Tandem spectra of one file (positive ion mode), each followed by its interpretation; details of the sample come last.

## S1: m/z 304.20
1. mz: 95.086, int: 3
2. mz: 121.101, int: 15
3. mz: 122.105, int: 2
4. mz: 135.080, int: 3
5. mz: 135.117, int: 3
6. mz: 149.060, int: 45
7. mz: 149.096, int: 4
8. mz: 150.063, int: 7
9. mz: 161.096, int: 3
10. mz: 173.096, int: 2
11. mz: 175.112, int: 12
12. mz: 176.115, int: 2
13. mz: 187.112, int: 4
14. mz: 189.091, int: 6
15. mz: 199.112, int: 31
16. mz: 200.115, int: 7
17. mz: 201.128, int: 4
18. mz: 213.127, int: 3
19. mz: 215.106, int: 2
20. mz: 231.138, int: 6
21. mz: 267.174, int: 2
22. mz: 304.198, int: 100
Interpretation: By mass alone: 95.086 C7H11+. Retention 4.3 min.

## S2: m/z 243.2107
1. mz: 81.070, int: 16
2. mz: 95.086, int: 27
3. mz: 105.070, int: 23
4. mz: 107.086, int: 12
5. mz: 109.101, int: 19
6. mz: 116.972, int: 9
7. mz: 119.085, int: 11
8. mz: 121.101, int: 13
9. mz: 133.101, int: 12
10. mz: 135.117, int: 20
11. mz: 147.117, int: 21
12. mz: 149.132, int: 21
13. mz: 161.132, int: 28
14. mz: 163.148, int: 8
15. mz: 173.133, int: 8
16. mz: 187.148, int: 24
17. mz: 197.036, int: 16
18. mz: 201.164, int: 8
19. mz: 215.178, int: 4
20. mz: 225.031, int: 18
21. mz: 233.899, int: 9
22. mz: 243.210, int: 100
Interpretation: By mass alone: 173.133 C13H17+, 163.148 C12H19+, 149.132 C11H17+, 147.117 C11H15+, 119.085 C9H11+, 109.101 C8H13+, 107.086 C8H11+, 105.070 C8H9+, 95.086 C7H11+, 81.070 C6H9+. Retention 4.4 min.

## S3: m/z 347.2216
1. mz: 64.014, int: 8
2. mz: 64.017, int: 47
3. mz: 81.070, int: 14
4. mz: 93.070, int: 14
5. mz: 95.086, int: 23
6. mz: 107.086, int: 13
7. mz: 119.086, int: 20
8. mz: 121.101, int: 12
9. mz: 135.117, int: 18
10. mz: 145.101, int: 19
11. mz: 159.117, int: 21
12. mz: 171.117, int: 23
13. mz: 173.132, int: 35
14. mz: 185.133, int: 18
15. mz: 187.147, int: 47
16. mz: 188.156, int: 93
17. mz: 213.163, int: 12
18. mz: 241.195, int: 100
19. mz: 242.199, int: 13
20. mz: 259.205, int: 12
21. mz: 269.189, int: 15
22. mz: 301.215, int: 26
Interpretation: By mass alone: 173.132 C13H17+, 171.117 C13H15+, 159.117 C12H15+, 145.101 C11H13+, 119.086 C9H11+, 107.086 C8H11+, 95.086 C7H11+, 93.070 C7H9+, 81.070 C6H9+. Retention 4.5 min.

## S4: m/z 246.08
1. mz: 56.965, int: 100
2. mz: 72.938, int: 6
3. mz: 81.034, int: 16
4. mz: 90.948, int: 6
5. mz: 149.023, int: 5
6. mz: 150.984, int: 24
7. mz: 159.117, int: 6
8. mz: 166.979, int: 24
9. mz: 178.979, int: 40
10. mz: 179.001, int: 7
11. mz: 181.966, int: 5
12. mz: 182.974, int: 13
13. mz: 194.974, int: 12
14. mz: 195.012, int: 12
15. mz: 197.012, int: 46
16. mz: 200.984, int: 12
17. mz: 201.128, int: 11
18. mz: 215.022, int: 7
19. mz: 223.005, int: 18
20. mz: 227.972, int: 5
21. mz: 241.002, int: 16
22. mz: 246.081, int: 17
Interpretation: By mass alone: 81.034 C5H5O+. Retention 4.2 min.

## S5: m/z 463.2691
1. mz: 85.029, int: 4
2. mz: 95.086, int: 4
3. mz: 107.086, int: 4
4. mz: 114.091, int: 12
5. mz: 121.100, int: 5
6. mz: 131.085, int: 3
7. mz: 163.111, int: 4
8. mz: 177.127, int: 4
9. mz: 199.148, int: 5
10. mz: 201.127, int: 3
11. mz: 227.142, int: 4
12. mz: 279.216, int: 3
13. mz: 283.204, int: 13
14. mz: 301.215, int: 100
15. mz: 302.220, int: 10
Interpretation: By mass alone: 114.091 C6H12NO+. Retention 4.1 min.

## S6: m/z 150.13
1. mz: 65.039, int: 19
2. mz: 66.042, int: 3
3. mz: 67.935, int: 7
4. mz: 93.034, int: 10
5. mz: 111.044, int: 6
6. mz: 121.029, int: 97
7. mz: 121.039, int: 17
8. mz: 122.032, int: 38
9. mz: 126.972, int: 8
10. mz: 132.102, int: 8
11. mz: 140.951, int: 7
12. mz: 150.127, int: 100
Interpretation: By mass alone: 65.039 C5H5+. Retention 4.2 min.

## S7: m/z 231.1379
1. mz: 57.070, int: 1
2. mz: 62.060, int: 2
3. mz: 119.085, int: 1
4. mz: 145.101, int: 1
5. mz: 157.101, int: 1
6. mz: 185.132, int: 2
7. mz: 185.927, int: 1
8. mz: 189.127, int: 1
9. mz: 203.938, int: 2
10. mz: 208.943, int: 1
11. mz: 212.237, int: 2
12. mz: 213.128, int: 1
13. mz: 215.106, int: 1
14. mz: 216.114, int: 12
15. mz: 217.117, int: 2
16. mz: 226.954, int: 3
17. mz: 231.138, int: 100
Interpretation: By mass alone: 119.085 C9H11+, 57.070 C4H9+. Retention 4.3 min.

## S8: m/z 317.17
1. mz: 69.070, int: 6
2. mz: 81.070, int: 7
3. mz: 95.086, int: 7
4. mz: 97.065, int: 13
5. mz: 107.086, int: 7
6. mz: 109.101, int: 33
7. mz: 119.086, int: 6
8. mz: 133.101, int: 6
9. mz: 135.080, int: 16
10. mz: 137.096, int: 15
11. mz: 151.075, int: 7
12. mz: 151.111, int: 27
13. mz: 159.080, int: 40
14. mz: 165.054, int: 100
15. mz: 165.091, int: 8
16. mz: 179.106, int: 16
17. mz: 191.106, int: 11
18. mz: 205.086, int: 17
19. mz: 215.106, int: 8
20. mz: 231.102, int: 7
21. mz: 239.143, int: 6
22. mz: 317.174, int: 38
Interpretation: By mass alone: 151.111 C10H15O+, 137.096 C9H13O+, 135.080 C9H11O+, 119.086 C9H11+, 109.101 C8H13+, 107.086 C8H11+, 97.065 C6H9O+, 95.086 C7H11+, 81.070 C6H9+, 69.070 C5H9+. Retention 4.2 min.

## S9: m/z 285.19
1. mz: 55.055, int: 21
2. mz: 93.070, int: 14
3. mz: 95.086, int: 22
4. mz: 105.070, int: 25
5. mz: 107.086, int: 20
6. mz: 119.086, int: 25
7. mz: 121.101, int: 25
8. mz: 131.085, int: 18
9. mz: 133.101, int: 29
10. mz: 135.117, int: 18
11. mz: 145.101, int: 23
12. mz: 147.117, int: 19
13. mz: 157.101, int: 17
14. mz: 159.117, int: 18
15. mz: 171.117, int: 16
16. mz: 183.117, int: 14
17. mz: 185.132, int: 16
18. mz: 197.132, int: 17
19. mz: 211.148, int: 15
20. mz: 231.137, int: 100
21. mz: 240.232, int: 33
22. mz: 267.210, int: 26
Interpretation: By mass alone: 107.086 C8H11+, 95.086 C7H11+, 93.070 C7H9+. Retention 4.3 min.

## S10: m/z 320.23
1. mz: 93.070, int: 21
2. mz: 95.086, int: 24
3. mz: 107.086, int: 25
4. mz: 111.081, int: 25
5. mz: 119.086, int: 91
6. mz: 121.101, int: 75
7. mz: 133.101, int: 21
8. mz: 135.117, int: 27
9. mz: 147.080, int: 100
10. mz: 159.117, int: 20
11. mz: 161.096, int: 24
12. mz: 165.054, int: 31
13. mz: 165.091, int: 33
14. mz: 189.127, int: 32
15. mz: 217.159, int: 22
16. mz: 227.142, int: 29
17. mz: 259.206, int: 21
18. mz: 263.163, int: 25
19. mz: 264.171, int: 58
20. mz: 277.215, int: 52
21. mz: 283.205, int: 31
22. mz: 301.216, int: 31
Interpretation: Composition C20H31O3+; not identified further. What was isolated is the M+1 isotope of that ion. Retention 4.0 min.

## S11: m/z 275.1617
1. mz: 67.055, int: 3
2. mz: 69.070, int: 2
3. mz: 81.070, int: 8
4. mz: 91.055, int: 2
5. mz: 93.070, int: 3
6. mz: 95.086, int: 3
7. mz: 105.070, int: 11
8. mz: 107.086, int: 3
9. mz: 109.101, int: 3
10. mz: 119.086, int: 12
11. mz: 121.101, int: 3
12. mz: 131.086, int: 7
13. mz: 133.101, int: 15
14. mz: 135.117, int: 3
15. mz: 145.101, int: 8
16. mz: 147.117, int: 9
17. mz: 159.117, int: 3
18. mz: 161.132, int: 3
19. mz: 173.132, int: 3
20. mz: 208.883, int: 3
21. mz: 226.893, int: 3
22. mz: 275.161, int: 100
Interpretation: By mass alone: 147.117 C11H15+, 119.086 C9H11+, 109.101 C8H13+, 107.086 C8H11+, 105.070 C8H9+, 95.086 C7H11+, 93.070 C7H9+, 91.055 C7H7+, 81.070 C6H9+, 69.070 C5H9+, 67.055 C5H7+. Retention 4.1 min.

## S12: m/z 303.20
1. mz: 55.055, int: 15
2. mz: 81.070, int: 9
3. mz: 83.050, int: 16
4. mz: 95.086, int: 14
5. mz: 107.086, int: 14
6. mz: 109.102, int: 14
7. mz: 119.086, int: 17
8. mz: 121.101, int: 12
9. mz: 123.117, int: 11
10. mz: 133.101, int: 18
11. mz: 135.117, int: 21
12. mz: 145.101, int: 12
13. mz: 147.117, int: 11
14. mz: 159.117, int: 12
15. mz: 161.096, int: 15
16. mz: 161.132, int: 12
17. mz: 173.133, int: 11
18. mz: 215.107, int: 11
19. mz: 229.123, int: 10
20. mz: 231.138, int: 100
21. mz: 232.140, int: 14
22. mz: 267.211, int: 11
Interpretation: By mass alone: 123.117 C9H15+, 109.102 C8H13+, 95.086 C7H11+, 83.050 C5H7O+, 81.070 C6H9+. Retention 4.4 min.

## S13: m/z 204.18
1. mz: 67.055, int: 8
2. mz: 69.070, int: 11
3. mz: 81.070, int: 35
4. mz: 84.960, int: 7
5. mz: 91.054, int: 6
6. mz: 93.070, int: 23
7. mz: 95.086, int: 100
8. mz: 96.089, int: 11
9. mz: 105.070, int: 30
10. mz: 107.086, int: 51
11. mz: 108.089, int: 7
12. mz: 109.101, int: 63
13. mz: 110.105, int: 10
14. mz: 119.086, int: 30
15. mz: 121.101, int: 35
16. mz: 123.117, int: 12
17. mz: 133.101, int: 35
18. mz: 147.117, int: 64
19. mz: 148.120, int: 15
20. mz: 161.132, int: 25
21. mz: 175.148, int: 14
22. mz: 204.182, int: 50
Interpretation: Not annotated. Retention 4.2 min.

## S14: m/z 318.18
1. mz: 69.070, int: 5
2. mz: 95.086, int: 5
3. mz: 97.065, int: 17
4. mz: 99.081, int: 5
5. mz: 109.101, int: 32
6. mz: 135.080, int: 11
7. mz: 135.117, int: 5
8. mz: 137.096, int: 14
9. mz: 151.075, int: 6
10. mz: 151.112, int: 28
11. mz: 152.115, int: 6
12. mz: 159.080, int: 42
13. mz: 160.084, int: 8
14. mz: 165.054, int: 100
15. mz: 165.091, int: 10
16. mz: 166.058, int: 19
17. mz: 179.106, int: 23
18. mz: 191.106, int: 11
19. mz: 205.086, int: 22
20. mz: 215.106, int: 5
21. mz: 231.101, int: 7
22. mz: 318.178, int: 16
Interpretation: By mass alone: 151.112 C10H15O+, 137.096 C9H13O+, 135.080 C9H11O+, 109.101 C8H13+, 99.081 C6H11O+, 97.065 C6H9O+, 95.086 C7H11+, 69.070 C5H9+. Retention 4.2 min.

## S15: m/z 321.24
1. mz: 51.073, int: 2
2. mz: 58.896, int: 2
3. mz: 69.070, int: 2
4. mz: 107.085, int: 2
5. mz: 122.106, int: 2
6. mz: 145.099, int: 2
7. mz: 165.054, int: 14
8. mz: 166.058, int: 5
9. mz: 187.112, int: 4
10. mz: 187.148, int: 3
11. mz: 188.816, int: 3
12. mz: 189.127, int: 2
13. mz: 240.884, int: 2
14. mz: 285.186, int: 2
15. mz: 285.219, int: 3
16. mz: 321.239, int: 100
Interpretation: By mass alone: 107.085 C8H11+, 69.070 C5H9+. Retention 4.0 min.

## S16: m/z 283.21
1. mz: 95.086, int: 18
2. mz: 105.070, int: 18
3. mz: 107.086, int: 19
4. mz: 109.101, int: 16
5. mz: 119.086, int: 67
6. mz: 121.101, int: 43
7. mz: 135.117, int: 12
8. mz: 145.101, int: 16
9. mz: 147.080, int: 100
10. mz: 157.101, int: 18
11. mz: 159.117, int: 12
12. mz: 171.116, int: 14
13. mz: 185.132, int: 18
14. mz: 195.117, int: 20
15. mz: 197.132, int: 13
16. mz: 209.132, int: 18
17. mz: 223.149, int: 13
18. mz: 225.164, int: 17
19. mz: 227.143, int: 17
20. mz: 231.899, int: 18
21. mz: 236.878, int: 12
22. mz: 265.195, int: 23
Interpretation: By mass alone: 109.101 C8H13+, 107.086 C8H11+, 95.086 C7H11+. Retention 4.0 min.

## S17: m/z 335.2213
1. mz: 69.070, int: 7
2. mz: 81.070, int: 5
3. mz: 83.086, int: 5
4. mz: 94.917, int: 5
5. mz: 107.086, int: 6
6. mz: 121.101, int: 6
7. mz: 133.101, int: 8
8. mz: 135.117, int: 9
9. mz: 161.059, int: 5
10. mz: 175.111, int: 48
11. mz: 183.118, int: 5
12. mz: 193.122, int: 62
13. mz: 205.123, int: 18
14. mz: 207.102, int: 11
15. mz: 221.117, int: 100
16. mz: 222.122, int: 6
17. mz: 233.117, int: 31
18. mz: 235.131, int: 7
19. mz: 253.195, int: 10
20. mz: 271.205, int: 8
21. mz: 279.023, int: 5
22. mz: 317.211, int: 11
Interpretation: By mass alone: 107.086 C8H11+, 83.086 C6H11+, 81.070 C6H9+, 69.070 C5H9+. Retention 4.5 min.

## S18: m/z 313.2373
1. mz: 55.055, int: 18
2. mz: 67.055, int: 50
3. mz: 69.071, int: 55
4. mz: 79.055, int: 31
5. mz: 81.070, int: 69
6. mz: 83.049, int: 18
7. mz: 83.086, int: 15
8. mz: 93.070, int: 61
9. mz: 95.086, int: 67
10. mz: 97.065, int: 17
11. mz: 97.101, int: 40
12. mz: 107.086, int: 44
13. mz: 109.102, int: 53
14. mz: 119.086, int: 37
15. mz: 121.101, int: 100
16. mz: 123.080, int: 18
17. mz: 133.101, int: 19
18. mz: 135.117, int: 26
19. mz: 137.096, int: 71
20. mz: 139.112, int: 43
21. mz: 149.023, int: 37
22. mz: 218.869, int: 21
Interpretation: By mass alone: 139.112 C9H15O+, 137.096 C9H13O+, 123.080 C8H11O+, 109.102 C8H13+, 107.086 C8H11+, 97.101 C7H13+, 97.065 C6H9O+, 95.086 C7H11+, 93.070 C7H9+, 83.086 C6H11+, 83.049 C5H7O+, 81.070 C6H9+, 79.055 C6H7+, 67.055 C5H7+, 55.055 C4H7+. Retention 4.2 min.

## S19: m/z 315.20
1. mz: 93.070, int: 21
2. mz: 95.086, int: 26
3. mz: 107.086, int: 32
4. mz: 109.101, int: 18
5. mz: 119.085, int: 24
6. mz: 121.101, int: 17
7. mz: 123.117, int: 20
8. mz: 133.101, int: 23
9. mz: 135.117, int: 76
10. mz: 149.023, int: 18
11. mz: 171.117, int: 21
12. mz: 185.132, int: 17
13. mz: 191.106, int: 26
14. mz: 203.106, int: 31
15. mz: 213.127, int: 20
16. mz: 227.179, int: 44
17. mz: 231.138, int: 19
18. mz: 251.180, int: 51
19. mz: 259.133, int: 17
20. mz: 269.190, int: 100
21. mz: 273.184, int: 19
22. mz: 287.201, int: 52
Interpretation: By mass alone: 123.117 C9H15+, 109.101 C8H13+, 107.086 C8H11+, 95.086 C7H11+, 93.070 C7H9+. Retention 4.2 min.

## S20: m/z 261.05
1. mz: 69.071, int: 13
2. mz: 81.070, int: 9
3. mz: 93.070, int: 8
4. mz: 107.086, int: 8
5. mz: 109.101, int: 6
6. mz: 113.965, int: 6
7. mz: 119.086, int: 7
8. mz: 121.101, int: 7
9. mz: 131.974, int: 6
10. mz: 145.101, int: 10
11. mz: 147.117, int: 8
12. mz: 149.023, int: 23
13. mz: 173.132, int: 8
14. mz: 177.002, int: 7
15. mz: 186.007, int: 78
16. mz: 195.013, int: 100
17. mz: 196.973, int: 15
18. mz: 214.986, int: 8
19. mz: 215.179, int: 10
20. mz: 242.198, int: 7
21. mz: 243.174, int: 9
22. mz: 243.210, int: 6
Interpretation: By mass alone: 81.070 C6H9+. Retention 4.2 min.

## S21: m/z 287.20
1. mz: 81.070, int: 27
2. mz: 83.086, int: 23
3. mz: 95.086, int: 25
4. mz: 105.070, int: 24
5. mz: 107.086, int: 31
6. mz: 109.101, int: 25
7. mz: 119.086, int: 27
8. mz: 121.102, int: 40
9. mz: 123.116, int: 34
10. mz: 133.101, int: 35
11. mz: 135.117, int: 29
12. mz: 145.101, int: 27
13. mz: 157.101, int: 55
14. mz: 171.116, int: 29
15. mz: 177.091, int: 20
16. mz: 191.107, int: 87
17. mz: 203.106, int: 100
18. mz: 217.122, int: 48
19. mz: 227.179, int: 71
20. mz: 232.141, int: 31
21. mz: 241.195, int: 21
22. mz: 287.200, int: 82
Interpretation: By mass alone: 157.101 C12H13+, 145.101 C11H13+, 123.116 C9H15+, 119.086 C9H11+, 109.101 C8H13+, 107.086 C8H11+, 105.070 C8H9+, 95.086 C7H11+, 83.086 C6H11+, 81.070 C6H9+. Retention 4.4 min.

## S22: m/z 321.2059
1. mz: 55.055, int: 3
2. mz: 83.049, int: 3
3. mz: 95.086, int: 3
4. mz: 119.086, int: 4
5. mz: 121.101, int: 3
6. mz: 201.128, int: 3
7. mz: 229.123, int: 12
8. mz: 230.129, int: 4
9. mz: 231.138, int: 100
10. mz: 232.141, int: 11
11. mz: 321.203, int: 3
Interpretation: No confident match or formula. Retention 4.5 min.

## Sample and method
Species: Euphorbiaceae
MS platform: Q-Exactive Plus
Preparation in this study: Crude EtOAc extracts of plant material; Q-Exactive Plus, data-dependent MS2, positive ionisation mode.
Extract: ethyl acetate
Method: Q-Exactive Plus, ddMS2, positive mode
Material: plant crude extract
Setting: New Caledonia
Title: New Caledonian Euphorbiaceae part1
